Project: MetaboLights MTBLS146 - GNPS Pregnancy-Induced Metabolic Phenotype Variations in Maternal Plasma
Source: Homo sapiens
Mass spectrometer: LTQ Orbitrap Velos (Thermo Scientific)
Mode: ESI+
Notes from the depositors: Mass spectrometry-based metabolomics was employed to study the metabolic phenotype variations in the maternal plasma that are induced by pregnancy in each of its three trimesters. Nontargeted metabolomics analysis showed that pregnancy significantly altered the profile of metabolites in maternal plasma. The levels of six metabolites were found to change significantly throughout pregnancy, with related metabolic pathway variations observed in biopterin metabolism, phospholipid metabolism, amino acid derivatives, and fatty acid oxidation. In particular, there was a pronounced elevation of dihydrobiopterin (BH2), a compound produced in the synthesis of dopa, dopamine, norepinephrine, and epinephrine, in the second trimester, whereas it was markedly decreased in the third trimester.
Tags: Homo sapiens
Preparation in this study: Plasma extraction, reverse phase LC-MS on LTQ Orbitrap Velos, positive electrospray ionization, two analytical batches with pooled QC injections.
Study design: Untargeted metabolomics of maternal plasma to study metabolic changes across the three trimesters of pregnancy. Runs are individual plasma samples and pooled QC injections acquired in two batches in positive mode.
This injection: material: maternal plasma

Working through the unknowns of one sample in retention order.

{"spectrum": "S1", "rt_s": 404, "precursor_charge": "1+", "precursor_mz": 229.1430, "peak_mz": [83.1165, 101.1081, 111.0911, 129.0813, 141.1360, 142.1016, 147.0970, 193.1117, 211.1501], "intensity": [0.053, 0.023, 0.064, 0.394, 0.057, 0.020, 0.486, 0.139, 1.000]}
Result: Composition C12H21O4+; not identified further. This scan alone may not settle the call. Much of the strong signal is not assigned to this ion.

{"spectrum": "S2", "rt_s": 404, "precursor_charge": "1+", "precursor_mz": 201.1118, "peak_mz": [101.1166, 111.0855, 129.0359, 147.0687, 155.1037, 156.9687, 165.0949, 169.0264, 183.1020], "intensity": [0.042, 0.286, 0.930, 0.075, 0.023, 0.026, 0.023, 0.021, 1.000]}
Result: Tentative composition C10H17O4+. Much of the strong signal is not assigned to this ion.

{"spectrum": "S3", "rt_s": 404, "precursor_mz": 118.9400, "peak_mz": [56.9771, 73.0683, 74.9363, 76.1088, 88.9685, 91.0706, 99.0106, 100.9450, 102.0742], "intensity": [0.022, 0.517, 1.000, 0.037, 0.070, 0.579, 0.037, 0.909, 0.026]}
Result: Reads as inorganic or metal-containing ion. This scan alone may not settle the call.

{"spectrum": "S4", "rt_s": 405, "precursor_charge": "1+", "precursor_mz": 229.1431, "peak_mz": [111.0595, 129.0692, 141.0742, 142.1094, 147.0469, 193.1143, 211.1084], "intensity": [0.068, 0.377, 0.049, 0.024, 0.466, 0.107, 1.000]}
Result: Tentative composition C12H21O4+. This scan alone may not settle the call. Much of the strong signal is not assigned to this ion.

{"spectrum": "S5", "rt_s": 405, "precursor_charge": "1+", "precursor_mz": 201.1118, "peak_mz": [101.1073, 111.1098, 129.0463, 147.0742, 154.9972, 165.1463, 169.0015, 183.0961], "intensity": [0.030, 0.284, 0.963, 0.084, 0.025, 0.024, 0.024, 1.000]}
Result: Tentative composition C10H17O4+. This scan alone may not settle the call. Much of the strong signal is not assigned to this ion.

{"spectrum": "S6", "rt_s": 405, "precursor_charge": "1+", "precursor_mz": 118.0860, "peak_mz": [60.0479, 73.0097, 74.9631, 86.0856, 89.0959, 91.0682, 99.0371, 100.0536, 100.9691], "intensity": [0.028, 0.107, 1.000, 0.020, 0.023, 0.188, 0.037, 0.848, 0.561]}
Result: Tentative composition C5H12NO2+. This scan alone may not settle the call. Much of the strong signal is not assigned to this ion.

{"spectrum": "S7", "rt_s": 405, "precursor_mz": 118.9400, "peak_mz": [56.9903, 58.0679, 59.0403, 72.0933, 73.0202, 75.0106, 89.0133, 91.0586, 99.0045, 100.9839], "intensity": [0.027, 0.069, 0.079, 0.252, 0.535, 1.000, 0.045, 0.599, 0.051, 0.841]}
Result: Reads as inorganic or metal-containing ion. This scan alone may not settle the call.

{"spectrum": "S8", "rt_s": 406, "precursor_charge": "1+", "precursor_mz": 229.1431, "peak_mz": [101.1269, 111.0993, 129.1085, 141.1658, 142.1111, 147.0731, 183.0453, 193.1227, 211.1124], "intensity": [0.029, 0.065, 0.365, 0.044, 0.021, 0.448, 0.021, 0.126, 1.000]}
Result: Tentative composition C12H21O4+. This scan alone may not settle the call. Much of the strong signal is not assigned to this ion.

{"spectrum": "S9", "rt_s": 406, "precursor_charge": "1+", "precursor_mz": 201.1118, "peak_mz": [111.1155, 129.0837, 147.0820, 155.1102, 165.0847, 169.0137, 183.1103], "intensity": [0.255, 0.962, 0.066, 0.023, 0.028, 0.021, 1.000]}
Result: Tentative composition C10H17O4+. This scan alone may not settle the call. Much of the strong signal is not assigned to this ion.

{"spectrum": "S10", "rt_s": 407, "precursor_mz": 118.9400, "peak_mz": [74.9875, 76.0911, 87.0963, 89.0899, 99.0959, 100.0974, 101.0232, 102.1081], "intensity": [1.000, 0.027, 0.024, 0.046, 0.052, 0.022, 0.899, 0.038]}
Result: Reads as inorganic or metal-containing ion. This scan alone may not settle the call.

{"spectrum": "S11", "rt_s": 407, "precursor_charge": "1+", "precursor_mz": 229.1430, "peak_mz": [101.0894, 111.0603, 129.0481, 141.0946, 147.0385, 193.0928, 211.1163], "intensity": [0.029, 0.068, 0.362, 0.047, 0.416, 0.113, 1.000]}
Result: Tentative composition C12H21O4+. This scan alone may not settle the call. Much of the strong signal is not assigned to this ion.

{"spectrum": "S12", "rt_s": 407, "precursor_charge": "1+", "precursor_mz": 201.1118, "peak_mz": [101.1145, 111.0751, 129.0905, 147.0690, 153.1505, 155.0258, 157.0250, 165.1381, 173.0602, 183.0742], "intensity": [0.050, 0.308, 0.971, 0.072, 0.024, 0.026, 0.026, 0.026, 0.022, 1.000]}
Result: Tentative composition C10H17O4+. This scan alone may not settle the call. Much of the strong signal is not assigned to this ion.

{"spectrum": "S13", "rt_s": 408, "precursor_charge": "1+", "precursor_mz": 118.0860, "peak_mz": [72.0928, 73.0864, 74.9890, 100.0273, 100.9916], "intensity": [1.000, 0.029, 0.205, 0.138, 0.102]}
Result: Composition C5H12NO2+; not identified further.

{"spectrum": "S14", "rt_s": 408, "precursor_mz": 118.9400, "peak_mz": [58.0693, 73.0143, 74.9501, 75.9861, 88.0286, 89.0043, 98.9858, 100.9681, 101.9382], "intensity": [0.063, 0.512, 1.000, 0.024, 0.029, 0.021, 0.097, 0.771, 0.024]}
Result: Reads as inorganic or metal-containing ion.

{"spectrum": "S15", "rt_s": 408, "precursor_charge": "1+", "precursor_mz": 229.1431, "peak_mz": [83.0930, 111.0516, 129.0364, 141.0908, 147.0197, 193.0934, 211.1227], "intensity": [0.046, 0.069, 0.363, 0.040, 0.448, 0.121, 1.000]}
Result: Tentative composition C12H21O4+. This scan alone may not settle the call. Much of the strong signal is not assigned to this ion.

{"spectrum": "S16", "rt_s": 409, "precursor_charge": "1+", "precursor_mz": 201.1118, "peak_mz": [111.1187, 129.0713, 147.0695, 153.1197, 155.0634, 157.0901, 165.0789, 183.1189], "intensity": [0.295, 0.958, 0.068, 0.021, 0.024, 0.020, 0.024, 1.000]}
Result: Tentative composition C10H17O4+. This scan alone may not settle the call. Much of the strong signal is not assigned to this ion.

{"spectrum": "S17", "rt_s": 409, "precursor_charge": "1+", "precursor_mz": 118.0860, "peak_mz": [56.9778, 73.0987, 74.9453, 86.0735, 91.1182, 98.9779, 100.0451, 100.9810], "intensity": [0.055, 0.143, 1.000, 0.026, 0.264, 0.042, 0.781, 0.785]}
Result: Tentative composition C5H12NO2+. This scan alone may not settle the call. Much of the strong signal is not assigned to this ion.

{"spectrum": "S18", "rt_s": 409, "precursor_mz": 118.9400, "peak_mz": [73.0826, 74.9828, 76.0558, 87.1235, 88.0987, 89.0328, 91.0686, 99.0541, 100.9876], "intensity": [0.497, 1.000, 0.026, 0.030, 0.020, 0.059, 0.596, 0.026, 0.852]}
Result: Reads as inorganic or metal-containing ion.

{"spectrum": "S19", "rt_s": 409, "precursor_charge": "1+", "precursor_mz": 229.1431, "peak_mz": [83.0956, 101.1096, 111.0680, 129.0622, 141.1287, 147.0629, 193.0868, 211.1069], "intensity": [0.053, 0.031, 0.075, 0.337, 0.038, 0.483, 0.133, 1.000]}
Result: Composition C12H21O4+; not identified further. This scan alone may not settle the call. Much of the strong signal is not assigned to this ion.

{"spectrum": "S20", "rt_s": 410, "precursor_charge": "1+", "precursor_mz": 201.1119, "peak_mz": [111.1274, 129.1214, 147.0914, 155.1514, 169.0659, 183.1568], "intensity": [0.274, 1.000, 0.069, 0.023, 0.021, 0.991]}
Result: Tentative composition C10H17O4+. This scan alone may not settle the call. Much of the strong signal is not assigned to this ion.

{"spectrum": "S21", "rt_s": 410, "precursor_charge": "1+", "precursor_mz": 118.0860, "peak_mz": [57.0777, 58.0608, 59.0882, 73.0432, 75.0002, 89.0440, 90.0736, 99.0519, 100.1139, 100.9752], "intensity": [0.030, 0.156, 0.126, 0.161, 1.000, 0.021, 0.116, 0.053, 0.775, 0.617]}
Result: Tentative composition C5H12NO2+. This scan alone may not settle the call. Much of the strong signal is not assigned to this ion.

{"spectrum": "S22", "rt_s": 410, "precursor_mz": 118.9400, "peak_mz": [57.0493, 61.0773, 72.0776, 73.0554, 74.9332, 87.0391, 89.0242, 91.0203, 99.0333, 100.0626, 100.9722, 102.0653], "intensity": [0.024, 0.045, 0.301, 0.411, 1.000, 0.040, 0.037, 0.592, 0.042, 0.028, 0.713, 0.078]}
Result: Reads as inorganic or metal-containing ion. This scan alone may not settle the call.

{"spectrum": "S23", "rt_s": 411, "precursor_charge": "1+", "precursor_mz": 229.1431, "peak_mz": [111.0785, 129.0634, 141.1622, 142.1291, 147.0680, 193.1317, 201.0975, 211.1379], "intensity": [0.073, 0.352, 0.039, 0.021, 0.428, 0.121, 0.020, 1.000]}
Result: Tentative composition C12H21O4+. This scan alone may not settle the call. Much of the strong signal is not assigned to this ion.

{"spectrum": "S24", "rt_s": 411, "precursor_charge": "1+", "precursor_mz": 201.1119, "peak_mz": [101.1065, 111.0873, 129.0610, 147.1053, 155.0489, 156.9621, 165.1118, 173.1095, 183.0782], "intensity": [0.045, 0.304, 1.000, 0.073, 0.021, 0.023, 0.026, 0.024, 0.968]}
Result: Tentative composition C10H17O4+. This scan alone may not settle the call. Much of the strong signal is not assigned to this ion.

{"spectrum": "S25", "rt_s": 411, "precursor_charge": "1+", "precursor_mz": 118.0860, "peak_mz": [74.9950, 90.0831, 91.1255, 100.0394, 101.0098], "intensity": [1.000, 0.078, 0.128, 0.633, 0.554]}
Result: Tentative composition C5H12NO2+. Much of the strong signal is not assigned to this ion.
